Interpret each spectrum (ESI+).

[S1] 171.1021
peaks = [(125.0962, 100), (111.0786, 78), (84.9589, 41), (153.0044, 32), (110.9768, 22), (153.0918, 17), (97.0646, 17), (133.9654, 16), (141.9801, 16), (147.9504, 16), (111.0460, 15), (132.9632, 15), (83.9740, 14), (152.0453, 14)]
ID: The ion is C9H15O3+. Much of the strong signal is not assigned to this ion. Retention 3.0 min.

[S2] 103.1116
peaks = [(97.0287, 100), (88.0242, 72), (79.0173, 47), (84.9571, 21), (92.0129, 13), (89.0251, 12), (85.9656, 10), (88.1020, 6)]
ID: Tentative composition C6H15O+. The call may need more than this one scan. Much of the strong signal is not assigned to this ion. Retention 3.0 min.

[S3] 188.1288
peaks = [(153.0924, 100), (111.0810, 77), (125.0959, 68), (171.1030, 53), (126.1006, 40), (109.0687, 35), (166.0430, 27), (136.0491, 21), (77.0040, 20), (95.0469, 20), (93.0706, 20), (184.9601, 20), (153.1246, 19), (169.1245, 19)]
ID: The ion is C9H18NO3+. Much of the strong signal is not assigned to this ion. Retention 2.8 min.

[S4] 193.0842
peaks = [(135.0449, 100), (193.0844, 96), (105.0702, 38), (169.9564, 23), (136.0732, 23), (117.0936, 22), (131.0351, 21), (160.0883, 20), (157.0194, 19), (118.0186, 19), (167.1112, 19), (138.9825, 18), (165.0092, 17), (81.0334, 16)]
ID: Not annotated. Retention 2.8 min.

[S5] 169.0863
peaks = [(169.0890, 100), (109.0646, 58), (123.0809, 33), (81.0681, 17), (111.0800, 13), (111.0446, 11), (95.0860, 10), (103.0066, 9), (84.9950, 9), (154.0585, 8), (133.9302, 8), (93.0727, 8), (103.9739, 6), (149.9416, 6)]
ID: Mass differences fit CH2O2 to 123.0809, C2H4O2 to 109.0646, C2H2O3 to 95.0860. Ranked ion formulas (unconfirmed): C9H13O3+ (score 0.68, explains 40%). If right, neutral C9H12O3, [M+H]+. Assuming C9H13O3+: fragments: 123.0809 C8H11O+, 111.0800 C7H11O+, 111.0446 C6H7O2+, 109.0646 C7H9O+, 95.0860 C7H11+. Retention 2.8 min.

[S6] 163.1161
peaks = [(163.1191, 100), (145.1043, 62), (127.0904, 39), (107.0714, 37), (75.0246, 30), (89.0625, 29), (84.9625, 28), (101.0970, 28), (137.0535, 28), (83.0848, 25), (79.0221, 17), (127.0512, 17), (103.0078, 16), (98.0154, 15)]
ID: Mass differences fit H2O to 145.1043. By mass alone: 101.0970 C6H13O+. Retention 3.0 min.

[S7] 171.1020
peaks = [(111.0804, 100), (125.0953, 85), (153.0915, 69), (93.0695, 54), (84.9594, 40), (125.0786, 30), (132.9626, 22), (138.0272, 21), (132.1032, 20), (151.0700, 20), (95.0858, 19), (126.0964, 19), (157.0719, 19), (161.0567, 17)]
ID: Likely formula C9H14O3 ([M+H]+, ion C9H15O3+). Retention 2.8 min.

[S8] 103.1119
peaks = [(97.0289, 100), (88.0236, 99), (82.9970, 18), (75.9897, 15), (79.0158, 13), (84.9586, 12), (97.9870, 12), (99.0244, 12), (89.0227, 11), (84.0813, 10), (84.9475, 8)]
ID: Unassigned. Retention 3.0 min.

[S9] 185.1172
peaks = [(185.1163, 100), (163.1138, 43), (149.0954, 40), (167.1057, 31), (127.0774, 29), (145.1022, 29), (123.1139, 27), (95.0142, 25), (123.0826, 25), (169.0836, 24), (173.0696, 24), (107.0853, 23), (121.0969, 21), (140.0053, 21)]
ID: The ion is C10H17O3+. This scan alone may not settle the call. Much of the strong signal is not assigned to this ion. Retention 3.0 min.

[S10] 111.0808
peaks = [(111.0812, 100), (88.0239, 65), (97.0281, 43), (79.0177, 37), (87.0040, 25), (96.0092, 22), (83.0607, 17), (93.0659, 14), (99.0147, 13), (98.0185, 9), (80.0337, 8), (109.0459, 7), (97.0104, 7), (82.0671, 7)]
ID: By mass alone: 83.0607 C4H7N2+. Retention 2.9 min.

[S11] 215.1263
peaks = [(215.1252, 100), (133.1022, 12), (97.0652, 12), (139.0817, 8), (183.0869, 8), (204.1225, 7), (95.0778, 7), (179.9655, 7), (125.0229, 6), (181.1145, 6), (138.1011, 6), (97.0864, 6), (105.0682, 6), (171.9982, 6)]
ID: By mass alone: 97.0652 C6H9O+. Retention 2.8 min.

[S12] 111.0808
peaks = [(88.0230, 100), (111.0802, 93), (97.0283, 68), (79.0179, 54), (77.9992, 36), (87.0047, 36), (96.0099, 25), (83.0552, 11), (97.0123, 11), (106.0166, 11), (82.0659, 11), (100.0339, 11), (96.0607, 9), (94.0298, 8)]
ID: Tentative composition C7H11O+. May be an in-source fragment. Much of the strong signal is not assigned to this ion. Retention 2.9 min.

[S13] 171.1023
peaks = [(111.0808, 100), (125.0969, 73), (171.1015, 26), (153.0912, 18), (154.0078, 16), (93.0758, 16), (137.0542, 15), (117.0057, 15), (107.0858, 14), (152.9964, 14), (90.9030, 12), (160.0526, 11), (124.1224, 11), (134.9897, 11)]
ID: Likely formula C9H14O3 ([M+H]+, ion C9H15O3+). Estimated probability 0.80. Retention 3.0 min.
Peaks: m/z 107.0858 C8H11+ loss of CH2O2 + H2O | m/z 111.0808 C7H11O+ loss of C2H4O2 | m/z 125.0969 C8H13O+ loss of CH2O2 | m/z 153.0912 C9H13O2+ loss of H2O | m/z 171.1015 C9H15O3+ precursor

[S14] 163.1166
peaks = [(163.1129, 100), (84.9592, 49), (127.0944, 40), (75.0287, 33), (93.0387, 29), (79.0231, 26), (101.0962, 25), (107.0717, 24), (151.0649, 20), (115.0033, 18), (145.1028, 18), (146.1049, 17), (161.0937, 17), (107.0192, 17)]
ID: Mass differences fit 2 H2O to 127.0944. Retention 3.0 min.

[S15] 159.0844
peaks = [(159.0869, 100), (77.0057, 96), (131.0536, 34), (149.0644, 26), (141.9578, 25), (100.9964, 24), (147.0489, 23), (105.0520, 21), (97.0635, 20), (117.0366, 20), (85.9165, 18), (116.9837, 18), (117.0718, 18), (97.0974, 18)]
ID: Mass differences fit C2H4 to 131.0536, C3H6 to 117.0366, 3 H2O to 105.0520. Ranked ion formulas (unconfirmed): C8H15OS+ (score 0.12, explains 26%). Retention 2.8 min.

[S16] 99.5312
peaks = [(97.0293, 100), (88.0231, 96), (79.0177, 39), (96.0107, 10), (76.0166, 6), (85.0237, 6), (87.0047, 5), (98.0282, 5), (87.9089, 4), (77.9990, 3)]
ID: Unassigned. Retention 3.0 min.

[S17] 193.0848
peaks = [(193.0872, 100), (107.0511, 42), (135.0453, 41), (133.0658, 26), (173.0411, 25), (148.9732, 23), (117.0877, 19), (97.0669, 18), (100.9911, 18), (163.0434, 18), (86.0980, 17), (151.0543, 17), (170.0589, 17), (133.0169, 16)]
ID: Unassigned. Retention 2.8 min.

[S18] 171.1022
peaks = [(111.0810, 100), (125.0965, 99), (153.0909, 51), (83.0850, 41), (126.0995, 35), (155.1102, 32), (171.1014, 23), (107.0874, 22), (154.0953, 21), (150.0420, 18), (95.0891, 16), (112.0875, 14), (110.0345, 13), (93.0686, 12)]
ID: Likely formula C9H14O3 ([M+H]+, ion C9H15O3+). Estimated probability 0.78. Retention 2.9 min.
Peaks: m/z 83.0850 C6H11+ loss of C3H4O3 | m/z 111.0810 C7H11O+ loss of C2H4O2 | m/z 125.0965 C8H13O+ loss of CH2O2 | m/z 153.0909 C9H13O2+ loss of H2O | m/z 171.1014 C9H15O3+ precursor

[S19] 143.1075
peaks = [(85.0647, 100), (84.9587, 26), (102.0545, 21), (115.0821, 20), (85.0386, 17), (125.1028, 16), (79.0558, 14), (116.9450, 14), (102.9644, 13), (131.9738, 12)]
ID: Tentative composition C8H15O2+. Retention 2.9 min.

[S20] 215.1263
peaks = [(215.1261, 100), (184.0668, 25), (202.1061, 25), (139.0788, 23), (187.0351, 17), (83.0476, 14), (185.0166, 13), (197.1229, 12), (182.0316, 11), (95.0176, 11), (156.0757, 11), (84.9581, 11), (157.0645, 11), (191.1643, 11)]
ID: No confident match or formula. Retention 2.8 min.

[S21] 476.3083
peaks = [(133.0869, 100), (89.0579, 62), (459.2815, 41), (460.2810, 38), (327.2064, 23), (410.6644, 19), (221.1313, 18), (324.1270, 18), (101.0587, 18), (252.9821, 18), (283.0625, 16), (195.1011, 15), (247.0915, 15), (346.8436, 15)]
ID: Tentative composition C20H46NO11+. Much of the strong signal is not assigned to this ion. Retention 2.8 min.

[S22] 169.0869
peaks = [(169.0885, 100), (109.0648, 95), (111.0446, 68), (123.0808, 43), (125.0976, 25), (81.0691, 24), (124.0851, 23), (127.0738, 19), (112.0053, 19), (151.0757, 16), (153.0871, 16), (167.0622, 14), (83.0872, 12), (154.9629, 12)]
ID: Mass differences fit H2O to 151.0757, CO2 to 125.0976, CH2O2 to 123.0808, C2H4O2 to 109.0648. By mass alone: 111.0446 C6H7O2+. Retention 2.9 min.

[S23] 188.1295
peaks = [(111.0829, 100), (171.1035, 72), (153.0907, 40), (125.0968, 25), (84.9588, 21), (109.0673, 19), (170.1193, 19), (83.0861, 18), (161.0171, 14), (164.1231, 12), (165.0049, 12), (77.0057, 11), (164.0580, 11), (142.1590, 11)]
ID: Tentative composition C9H18NO3+. Much of the strong signal is not assigned to this ion. Retention 2.9 min.

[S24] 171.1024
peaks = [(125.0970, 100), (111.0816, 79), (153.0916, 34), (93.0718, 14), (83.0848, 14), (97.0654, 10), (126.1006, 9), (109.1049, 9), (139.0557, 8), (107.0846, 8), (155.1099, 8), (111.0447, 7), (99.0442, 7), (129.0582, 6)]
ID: Likely formula C9H14O3 ([M+H]+, ion C9H15O3+). Estimated probability 0.81. Retention 2.9 min.
Peaks: m/z 83.0848 C6H11+ loss of C3H4O3 | m/z 97.0654 C6H9O+ loss of C3H6O2 | m/z 99.0442 C5H7O2+ loss of C4H8O | m/z 111.0447 C6H7O2+ loss of C3H8O | m/z 111.0816 C7H11O+ loss of C2H4O2 | m/z 125.0970 C8H13O+ loss of CH2O2 | m/z 153.0916 C9H13O2+ loss of H2O

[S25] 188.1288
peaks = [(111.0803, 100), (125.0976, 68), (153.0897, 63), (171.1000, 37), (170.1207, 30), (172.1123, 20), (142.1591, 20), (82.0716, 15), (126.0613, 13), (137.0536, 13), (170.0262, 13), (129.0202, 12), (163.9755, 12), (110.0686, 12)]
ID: The ion is C9H18NO3+. Retention 2.8 min.

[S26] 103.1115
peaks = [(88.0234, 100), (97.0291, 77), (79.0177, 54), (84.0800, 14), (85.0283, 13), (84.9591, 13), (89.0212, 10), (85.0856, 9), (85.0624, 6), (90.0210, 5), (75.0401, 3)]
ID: Unknown. Retention 3.0 min.

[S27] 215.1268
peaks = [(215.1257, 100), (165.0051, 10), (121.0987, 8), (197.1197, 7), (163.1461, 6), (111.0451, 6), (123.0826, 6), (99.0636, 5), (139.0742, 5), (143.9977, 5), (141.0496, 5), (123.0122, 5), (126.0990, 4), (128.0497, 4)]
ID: By mass alone: 111.0451 C6H7O2+. Retention 2.8 min.

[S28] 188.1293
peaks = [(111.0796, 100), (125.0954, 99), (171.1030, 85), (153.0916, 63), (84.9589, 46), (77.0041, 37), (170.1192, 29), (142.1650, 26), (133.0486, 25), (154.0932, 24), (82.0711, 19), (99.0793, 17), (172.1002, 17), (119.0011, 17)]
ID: The ion is C9H18NO3+. Retention 2.8 min.

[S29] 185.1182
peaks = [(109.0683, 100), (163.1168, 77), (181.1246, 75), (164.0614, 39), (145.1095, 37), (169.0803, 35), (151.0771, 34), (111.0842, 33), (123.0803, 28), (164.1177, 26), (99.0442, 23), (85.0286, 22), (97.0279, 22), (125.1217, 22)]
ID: Tentative composition C10H17O3+. Much of the strong signal is not assigned to this ion. Retention 2.9 min.

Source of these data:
MS platform: maXis
Study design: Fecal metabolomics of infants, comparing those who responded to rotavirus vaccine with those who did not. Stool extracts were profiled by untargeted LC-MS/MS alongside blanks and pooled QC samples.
This injection: run type: blank
Data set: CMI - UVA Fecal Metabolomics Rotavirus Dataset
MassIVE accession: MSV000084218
